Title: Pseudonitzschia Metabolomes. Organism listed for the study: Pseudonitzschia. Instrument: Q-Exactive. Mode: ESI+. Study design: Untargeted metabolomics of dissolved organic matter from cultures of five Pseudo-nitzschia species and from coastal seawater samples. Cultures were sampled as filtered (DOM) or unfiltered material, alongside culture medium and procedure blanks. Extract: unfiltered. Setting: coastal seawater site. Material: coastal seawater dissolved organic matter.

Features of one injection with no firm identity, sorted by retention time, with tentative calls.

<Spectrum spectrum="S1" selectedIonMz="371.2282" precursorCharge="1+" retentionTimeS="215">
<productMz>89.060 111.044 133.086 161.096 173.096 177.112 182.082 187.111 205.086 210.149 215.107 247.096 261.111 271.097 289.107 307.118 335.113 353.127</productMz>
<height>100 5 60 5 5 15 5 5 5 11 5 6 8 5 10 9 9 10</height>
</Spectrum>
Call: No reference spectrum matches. No formula scored well. Small ions: 89.060 C4H9O2+.

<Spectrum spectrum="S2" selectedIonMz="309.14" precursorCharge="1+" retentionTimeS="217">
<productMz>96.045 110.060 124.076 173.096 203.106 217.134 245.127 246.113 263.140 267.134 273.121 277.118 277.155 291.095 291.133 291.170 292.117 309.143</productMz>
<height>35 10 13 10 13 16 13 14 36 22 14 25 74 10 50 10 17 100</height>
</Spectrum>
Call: Likely metal adduct ion.

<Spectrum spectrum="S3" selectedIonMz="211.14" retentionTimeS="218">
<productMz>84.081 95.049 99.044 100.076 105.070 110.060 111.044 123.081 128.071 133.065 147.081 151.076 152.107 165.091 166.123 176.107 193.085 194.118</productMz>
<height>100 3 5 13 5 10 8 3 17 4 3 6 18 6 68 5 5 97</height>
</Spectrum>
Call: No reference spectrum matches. No formula scored well. Small ions: 84.081 C5H10N+.
